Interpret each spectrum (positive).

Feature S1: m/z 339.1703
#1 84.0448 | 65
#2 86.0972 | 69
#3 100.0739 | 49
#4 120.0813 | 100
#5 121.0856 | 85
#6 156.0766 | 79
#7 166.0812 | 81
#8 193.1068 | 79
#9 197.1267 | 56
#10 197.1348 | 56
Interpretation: Low-mass fragments fit 121.0856 C5H13O3+, 120.0813 C8H10N+, 86.0972 C5H12N+, 84.0448 C4H6NO+. Often a marker: 120.0813 (phenylalanine immonium), 86.0972 (leucine or isoleucine immonium), 84.0448 (glutamate or glutamine fragment); isomers are possible. Observed at 4.2 min.

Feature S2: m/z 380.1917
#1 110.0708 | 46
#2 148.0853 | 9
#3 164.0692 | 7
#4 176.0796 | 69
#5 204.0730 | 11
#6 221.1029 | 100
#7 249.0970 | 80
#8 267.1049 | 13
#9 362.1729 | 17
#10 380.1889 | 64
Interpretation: Low-mass fragments fit 110.0708 C5H8N3+. Often a marker: 110.0708 (histidine immonium); isomers are possible. Observed at 4.2 min.

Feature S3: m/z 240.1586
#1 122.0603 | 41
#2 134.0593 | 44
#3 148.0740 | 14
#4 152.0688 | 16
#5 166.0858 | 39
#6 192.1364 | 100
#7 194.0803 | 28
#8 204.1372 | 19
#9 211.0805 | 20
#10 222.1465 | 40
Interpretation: Ion C13H22NO3+, likely [M+H]+ of C13H21NO3; structure open. Much of the strong signal is not assigned to this ion. Observed at 4.2 min.

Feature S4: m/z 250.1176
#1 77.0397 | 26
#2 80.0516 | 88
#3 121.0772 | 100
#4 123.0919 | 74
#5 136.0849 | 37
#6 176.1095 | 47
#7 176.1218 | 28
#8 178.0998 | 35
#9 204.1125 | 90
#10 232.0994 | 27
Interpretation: Ion C12H16N3O3+, likely [M+H]+ of C12H15N3O3; structure open. Observed at 4.2 min.
Fragment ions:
  204.1125 C11H14N3O+
  178.0998 C11H14O2+•
  123.0919 C7H11N2+
  121.0772 C7H9N2+
  77.0397 C6H5+

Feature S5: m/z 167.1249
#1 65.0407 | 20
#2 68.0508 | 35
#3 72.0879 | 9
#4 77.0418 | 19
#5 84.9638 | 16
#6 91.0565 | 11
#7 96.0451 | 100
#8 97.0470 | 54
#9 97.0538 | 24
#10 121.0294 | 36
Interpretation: Tentative composition C10H16NO+. The selected precursor is its M+1 isotope peak. Observed at 4.2 min.

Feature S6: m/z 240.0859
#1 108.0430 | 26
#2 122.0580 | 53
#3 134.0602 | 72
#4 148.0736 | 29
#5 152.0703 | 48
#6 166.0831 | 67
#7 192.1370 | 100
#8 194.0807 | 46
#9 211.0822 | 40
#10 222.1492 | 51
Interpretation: Ion C11H14NO5+, likely [M+H]+ of C11H13NO5; structure open. Observed at 4.2 min.

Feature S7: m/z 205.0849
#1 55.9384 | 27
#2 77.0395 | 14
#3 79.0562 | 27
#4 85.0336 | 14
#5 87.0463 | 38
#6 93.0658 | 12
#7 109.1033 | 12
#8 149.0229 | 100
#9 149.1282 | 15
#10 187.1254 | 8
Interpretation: Tentative composition C12H13O3+. Much of the strong signal is not assigned to this ion. Observed at 4.2 min.

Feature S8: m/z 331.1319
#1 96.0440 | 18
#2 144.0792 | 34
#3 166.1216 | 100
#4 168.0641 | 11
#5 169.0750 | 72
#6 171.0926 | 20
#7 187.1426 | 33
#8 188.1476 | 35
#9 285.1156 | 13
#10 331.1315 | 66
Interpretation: Formula candidates: C14H23N2O5S+ 0.08. Observed at 4.3 min.

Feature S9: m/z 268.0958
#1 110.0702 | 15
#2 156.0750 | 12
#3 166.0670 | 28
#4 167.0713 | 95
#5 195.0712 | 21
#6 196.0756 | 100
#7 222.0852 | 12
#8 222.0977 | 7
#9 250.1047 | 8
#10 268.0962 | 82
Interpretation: Ion C16H14NO3+, likely [M+H]+ of C16H13NO3; structure open. Observed at 4.3 min.

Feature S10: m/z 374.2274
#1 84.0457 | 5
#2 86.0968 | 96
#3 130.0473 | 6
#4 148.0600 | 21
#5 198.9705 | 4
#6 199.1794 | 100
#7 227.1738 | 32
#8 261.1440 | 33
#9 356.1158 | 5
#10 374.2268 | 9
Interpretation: [M+H]+ of C17H31N3O6; a weak lead is Ile-Ile-Glu, CCC(C)C(N)C(=O)NC(C(=O)NC(CCC(=O)O)C(=O)O)C(C)CC or something close to it. Observed at 4.3 min.
Candidates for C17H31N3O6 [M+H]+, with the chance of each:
  Ile-Ile-Glu, CCC(C)C(N)C(=O)NC(C(=O)NC(CCC(=O)O)C(=O)O)C(C)CC (8%)
  Leu-Leu-Glu, CC(C)CC(N)C(=O)NC(CC(C)C)C(=O)NC(CCC(=O)O)C(=O)O (8%)
  Ile-Leu-Glu, CCC(C)C(N)C(=O)NC(CC(C)C)C(=O)NC(CCC(=O)O)C(=O)O (7%)
  Leu-Ile-Glu, CCC(C)C(NC(=O)C(N)CC(C)C)C(=O)NC(CCC(=O)O)C(=O)O (5%)
  something else (72%)
Fragment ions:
  374.2268 C17H32N3O6+ precursor
  261.1440 C11H21N2O5+
  199.1794 C11H23N2O+
  148.0600 C5H10NO4+
  86.0968 C5H12N+

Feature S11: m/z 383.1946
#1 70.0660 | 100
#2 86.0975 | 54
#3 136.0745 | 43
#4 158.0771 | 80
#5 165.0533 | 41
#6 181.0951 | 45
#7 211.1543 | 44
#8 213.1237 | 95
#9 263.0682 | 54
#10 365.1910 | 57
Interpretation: Tentative composition C22H27N2O4+. Observed at 4.3 min.

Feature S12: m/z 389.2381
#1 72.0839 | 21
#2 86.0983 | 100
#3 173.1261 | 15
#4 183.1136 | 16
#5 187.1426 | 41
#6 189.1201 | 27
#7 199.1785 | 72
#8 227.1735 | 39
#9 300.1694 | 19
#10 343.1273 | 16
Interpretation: Unknown. Observed at 4.3 min.

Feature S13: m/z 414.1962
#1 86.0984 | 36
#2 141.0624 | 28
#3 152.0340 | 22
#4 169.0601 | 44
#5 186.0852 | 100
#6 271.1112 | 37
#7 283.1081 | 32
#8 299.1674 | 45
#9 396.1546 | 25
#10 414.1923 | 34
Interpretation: No confident match or formula. Observed at 4.3 min.

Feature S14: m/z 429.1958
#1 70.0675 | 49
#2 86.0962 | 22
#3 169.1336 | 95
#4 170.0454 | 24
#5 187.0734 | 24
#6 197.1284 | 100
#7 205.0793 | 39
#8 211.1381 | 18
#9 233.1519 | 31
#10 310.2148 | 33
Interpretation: Low-mass fragments fit 86.0962 C5H12N+. Often a marker: 86.0962 (leucine or isoleucine immonium); isomers are possible. Observed at 4.3 min.

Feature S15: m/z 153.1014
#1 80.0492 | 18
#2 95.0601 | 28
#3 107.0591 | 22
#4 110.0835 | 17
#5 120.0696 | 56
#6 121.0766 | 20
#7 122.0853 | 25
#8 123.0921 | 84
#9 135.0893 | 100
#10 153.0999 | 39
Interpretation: Ion C8H13N2O+, likely [M+H]+ of C8H12N2O; structure open. Observed at 4.3 min.

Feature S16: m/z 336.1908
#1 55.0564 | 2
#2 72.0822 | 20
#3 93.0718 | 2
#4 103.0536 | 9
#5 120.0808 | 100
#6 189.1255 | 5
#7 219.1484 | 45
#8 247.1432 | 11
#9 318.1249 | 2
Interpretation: Ion C17H26N3O4+, likely [M+H]+ of C17H25N3O4; structure open. Observed at 4.3 min.
Candidates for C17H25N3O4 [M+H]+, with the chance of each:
  Phe-Val-Ala, CC(NC(=O)C(NC(=O)C(N)Cc1ccccc1)C(C)C)C(=O)O (30%)
  Val-Phe-Ala, CC(NC(=O)C(Cc1ccccc1)NC(=O)C(N)C(C)C)C(=O)O (9%)
  Val-Ala-Phe, CC(NC(=O)C(N)C(C)C)C(=O)NC(Cc1ccccc1)C(=O)O (4%)
  something else (57%)
Fragment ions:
  247.1432 C14H19N2O2+
  219.1484 C13H19N2O+
  120.0808 C8H10N+
  103.0536 C8H7+

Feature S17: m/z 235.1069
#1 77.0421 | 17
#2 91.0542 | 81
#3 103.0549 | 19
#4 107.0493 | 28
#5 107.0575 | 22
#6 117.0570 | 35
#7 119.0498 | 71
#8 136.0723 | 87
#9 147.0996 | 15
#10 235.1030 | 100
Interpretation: Low-mass fragments fit 103.0549 C8H7+, 91.0542 C7H7+. Often a marker: 91.0542 (benzyl or tropylium); isomers are possible. Observed at 4.3 min.

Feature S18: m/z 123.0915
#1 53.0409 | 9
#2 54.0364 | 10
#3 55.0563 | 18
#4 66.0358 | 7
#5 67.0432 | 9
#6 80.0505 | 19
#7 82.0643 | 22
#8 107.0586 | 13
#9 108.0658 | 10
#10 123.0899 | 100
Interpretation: Low-mass fragments fit 80.0505 C5H6N+. Observed at 4.3 min.

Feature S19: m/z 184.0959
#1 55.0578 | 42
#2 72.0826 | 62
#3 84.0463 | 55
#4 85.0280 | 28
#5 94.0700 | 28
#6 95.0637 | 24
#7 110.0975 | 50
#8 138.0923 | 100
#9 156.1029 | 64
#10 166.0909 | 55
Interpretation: Tentative composition C9H14NO3+. The call may need more than this one scan. Much of the strong signal is not assigned to this ion. Observed at 4.3 min.

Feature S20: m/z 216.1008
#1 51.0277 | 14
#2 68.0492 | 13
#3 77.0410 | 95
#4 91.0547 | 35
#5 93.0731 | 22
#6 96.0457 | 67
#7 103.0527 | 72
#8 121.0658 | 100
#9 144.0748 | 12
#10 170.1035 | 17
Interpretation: Tentative composition C13H14NO2+. The call may need more than this one scan. Observed at 4.3 min.

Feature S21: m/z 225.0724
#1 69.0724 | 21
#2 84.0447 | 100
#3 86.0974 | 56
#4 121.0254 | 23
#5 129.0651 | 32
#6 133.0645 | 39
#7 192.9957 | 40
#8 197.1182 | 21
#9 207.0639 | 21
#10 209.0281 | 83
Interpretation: Losses from the precursor: H2O to 207.0639. Observed at 4.3 min.

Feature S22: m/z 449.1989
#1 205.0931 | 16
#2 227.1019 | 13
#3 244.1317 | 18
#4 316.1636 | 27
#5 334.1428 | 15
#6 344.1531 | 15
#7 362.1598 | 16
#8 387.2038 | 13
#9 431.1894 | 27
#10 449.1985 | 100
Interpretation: Ion C19H30N4NaO7+, likely [M+Na]+ of C19H30N4O7; structure open. This ion alone may not settle the call. Observed at 4.3 min.
Fragment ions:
  449.1985 C19H30N4NaO7+ precursor
  431.1894 C19H28N4NaO6+
  205.0931 C6H13N4O4+

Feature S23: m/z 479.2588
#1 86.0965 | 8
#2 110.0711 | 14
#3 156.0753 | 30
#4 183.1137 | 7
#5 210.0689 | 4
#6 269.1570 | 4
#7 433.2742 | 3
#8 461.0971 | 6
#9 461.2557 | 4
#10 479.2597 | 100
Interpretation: Tentative composition C22H35N6O6+. Observed at 4.3 min.
Candidates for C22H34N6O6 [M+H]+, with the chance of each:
  CCC(C)C(NC(=O)C(NC(=O)C1CCC(=O)N1)C(C)C)C(=O)NC(Cc1cnc[nH]1)C(=O)O (in silico) (11%)
  something else (89%)
Fragment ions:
  479.2597 C22H35N6O6+ precursor
  269.1570 C7H21N6O5+
  210.0689 C14H10O2+•
  183.1137 C9H15N2O2+
  110.0711 C5H8N3+
  86.0965 C5H12N+

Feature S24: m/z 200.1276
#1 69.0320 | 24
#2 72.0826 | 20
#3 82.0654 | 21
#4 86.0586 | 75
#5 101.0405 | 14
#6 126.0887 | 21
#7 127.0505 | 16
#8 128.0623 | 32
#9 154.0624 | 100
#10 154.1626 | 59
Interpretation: Tentative composition C10H18NO3+. Observed at 4.4 min.

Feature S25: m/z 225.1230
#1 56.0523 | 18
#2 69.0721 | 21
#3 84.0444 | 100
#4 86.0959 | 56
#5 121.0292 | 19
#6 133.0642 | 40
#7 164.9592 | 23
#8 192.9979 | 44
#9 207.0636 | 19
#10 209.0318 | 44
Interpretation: Ion C11H17N2O3+, likely [M+H]+ of C11H16N2O3; structure open. Observed at 4.4 min.
Fragment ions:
  133.0642 C9H9O+
  121.0292 C7H5O2+
  86.0959 C5H12N+
  84.0444 C4H6NO+

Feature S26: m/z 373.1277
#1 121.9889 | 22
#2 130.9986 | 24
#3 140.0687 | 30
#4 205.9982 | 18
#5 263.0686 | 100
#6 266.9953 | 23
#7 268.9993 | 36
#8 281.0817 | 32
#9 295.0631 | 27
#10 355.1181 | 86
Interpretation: Losses from the precursor: H2O to 355.1181. Observed at 4.4 min.

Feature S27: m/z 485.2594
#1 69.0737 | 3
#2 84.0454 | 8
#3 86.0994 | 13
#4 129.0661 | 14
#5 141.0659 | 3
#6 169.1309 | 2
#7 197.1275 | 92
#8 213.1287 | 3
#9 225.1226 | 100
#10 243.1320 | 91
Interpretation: Tentative composition C22H37N4O8+. Observed at 4.4 min.
Fragment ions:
  225.1226 C11H17N2O3+
  197.1275 C10H17N2O2+
  129.0661 C5H9N2O2+
  84.0454 C4H6NO+

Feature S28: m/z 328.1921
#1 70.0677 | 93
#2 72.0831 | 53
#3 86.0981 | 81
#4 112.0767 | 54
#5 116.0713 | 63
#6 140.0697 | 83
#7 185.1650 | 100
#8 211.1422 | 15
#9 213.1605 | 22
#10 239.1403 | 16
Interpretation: Low-mass fragments fit 116.0713 C5H10NO2+, 112.0767 C6H10NO+. Observed at 4.4 min.

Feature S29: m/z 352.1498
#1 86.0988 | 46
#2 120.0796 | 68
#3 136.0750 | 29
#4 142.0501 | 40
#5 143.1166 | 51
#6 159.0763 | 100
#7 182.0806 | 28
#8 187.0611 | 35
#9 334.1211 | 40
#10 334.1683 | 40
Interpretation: Low-mass fragments fit 159.0763 C6H11N2O3+, 142.0501 C6H8NO3+. Observed at 4.4 min.

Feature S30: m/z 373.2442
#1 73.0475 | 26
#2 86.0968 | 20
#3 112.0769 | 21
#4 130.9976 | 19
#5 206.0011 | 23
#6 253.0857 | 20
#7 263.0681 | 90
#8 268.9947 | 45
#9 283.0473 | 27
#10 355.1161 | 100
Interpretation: Low-mass fragments fit 112.0769 C6H10NO+, 86.0968 C5H12N+. Often a marker: 86.0968 (leucine or isoleucine immonium); isomers are possible. Observed at 4.4 min.

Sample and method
Source given for the study: vinegar
MS platform: Agilent 5977B,  TripleTOF5600
Run details: material: commercial vinegar
Data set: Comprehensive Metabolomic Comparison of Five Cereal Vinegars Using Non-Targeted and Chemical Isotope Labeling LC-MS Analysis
